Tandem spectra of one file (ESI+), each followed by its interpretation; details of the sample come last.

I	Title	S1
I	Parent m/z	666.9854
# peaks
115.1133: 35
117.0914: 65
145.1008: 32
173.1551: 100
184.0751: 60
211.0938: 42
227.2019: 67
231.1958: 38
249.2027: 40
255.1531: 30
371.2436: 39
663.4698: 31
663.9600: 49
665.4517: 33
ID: Fragments with one fitting formula: 145.1008 C11H13+, 117.0914 C6H13O2+. RT 8.8 min.

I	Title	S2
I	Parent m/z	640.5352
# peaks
89.0594: 55
97.1038: 11
117.0901: 11 [C6H13O2+]
125.1318: 12 [C9H17+]
133.0851: 100
177.1134: 46
221.1373: 12
327.1994: 15 [C14H31O8+]
341.3368: 14
347.2162: 14
371.2285: 19 [C16H35O9+]
623.5120: 24 [C34H71O9+ (loss of NH3)]
624.5096: 16
640.5271: 13
ID: [M+NH4]+ of C34H70O9; probably CCCCCCCCCCCCCCCCCCOCCOCCOCCOCCOCCOCCOCCOCCO or a near isomer. Estimated probability 0.70. RT 8.3 min.
Chance of each structure for C34H70O9 [M+NH4]+: CCCCCCCCCCCCCCCCCCOCCOCCOCCOCCOCCOCCOCCOCCO: 0.70 | something else: 0.30

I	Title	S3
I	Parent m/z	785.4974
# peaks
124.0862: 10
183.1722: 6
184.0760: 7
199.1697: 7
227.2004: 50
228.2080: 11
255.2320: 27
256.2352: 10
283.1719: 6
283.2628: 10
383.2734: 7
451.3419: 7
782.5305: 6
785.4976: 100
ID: Unassigned. RT 8.5 min.

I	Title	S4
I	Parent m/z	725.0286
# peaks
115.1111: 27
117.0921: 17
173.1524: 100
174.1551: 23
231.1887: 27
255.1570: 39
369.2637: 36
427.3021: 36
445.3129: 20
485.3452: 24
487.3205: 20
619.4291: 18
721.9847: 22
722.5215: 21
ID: Fragments with one fitting formula: 117.0921 C6H13O2+. RT 9.1 min.

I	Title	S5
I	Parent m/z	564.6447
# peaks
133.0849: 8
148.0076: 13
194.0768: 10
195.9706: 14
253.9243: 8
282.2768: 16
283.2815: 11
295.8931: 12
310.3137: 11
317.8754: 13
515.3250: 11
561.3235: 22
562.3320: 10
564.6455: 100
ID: Composition C39H82N+; not identified further. This scan alone may not settle the call. Some main peaks are unassigned, so the spectrum may be mixed. RT 9.6 min.

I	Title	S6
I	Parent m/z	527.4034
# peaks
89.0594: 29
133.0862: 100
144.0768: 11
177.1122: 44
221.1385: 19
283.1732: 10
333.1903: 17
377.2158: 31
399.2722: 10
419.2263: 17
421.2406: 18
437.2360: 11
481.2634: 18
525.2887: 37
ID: Fragments with one fitting formula: 89.0594 C4H9O2+. Possible markers: 89.0594 (polyethylene glycol unit). RT 8.1 min.

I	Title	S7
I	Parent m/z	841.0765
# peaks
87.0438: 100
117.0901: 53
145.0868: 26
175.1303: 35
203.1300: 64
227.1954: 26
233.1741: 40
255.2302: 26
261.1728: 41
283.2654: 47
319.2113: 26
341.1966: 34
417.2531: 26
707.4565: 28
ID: Fragments with one fitting formula: 145.0868 C7H13O3+, 87.0438 C4H7O2+. RT 8.9 min.

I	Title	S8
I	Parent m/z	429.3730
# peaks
93.0679: 11
95.0858: 12 [C7H11+]
107.0878: 18
109.1024: 13
135.1165: 17 [C10H15+]
157.1010: 15 [C12H13+]
159.1182: 26
163.1122: 11 [C11H15O+]
175.1124: 27 [C12H15O+]
229.1586: 14 [C16H21O+]
253.1943: 12
393.3510: 24 [C29H45+ (loss of 2 H2O)]
411.3625: 41 [C29H47O+ (loss of H2O)]
429.3734: 100 [C29H49O2+ precursor]
ID: Tentatively CCC(CCC(C)C1CCC2C3C(=O)C=C4CC(O)CCC4(C)C3CCC12C)C(C)C or a related isomer (C29H48O2, [M+H]+). Likely class: Steroids and steroid derivatives. Estimated probability 0.50. RT 8.5 min.
Chance of each structure for C29H48O2 [M+H]+: CCC(CCC(C)C1CCC2C3C(=O)C=C4CC(O)CCC4(C)C3CCC12C)C(C)C: 0.24 | 6alpha-hydroxystigmast-4-en-3-one, CCC(CCC(C)C1CCC2C3CC(O)C4=CC(=O)CCC4(C)C3CCC12C)C(C)C: 0.10 | CCC(CCC(C)C1CCC2C3C(C=O)=C4CC(O)CCC4(C)C3CCC12C)C(C)C: 0.05 | something else: 0.61

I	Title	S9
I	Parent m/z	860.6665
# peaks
89.0591: 35 [C4H9O2+]
117.0905: 11 [C6H13O2+]
133.0857: 100 [C6H13O3+]
169.1948: 9 [C12H25+]
177.1119: 87 [C8H17O4+]
221.1390: 24 [C10H21O5+]
253.2883: 16 [C18H37+]
265.1637: 11 [C12H25O6+]
341.3407: 34 [C22H45O2+]
385.3676: 15 [C24H49O3+]
591.3588: 9 [C26H55O14+]
843.6372: 27 [C44H91O14+ (loss of NH3)]
844.6439: 18
860.6645: 85 [C44H94NO14+ precursor]
ID: Likely formula C44H90O14 ([M+NH4]+, ion C44H94NO14+). Estimated probability 0.74. RT 8.2 min.
Chance of each structure for C44H90O14 [M+NH4]+: CCCCCCCCCCCCCCCCCCOCCOCCOCCOCCOCCOCCOCCOCCOCCOCCOCCOCCOCCO: 0.33 | something else: 0.67

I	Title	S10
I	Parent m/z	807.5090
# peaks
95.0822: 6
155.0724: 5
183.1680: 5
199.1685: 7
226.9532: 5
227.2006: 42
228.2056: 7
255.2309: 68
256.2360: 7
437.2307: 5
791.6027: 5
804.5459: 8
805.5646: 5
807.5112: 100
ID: Unassigned. RT 8.4 min.

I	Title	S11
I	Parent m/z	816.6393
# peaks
89.0595: 38 [C4H9O2+]
117.0917: 21 [C6H13O2+]
133.0854: 100 [C6H13O3+]
161.1178: 9 [C8H17O3+]
177.1122: 61 [C8H17O4+]
178.1152: 11
197.2294: 13
221.1359: 14
253.2840: 12
266.1689: 10
341.3443: 16
385.3688: 10 [C24H49O3+]
799.6107: 28 [C42H87O13+ (loss of NH3)]
816.6392: 50 [C42H90NO13+ precursor]
ID: Tentatively CCCCCCCCCCCCCCCCCCOCCOCCOCCOCCOCCOCCOCCOCCOCCOCCOCCOCCO or a related isomer (C42H86O13, [M+NH4]+). Estimated probability 0.51. RT 8.2 min.
Chance of each structure for C42H86O13 [M+NH4]+: CCCCCCCCCCCCCCCCCCOCCOCCOCCOCCOCCOCCOCCOCCOCCOCCOCCOCCO: 0.40 | CC(CCC(COCCOCCOCCOCCOCCOCCOCCOCCOCCOCCOCCOCCO)C(C)CC(C)(C)C)CC(C)(C)C: 0.03 | something else: 0.57

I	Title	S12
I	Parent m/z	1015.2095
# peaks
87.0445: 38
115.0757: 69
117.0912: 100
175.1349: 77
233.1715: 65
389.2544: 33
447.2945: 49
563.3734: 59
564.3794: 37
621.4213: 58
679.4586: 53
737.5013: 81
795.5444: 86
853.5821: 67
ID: Fragments with one fitting formula: 115.0757 C6H11O2+, 87.0445 C4H7O2+. RT 9.8 min.

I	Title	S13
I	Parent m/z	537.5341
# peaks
281.2935: 20 [C18H37N2+]
282.2796: 100 [C18H36NO+]
283.2829: 18
284.2857: 5
299.3058: 19 [C18H39N2O+]
300.3090: 4
535.3949: 7
ID: Best ion formula, uncertain: C34H69N2O2+. This scan alone may not settle the call. Estimated probability 0.72. RT 8.6 min.
Chance of each structure for C34H68N2O2 [M+H]+: N-[2-(hexadecanoylamino)ethyl]hexadecanamide, CCCCCCCCCCCCCCCC(=O)NCCNC(=O)CCCCCCCCCCCCCCC: 0.25 | 2-hexyl-N-[2-(2-hexyldecanoylamino)ethyl]decanamide, CCCCCCCCC(CCCCCC)C(=O)NCCNC(=O)C(CCCCCC)CCCCCCCC: 0.03 | something else: 0.72

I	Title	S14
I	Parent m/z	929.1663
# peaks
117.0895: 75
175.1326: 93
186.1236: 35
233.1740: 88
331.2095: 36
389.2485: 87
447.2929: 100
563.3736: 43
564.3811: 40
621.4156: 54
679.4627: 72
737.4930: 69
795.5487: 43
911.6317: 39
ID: No annotation. RT 9.1 min.

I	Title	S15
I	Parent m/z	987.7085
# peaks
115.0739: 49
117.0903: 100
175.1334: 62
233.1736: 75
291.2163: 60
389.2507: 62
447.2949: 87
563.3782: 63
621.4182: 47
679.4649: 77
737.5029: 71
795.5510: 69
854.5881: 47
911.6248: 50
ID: No annotation. RT 9.5 min.

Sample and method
Organism: Homo sapiens
Instrument: maXis
Preparation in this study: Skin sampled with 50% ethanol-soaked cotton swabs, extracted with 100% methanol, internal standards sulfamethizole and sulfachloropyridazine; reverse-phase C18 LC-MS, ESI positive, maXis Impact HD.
Sample metadata: extract: methanol 100%; treatment: immunosuppressant therapy after organ transplant; clinical group: transplant recipients, chronic illness; material: hand skin swab; side: Right; time: lab visit; method: reverse phase C18, ESI positive, maXis Impact HD
Data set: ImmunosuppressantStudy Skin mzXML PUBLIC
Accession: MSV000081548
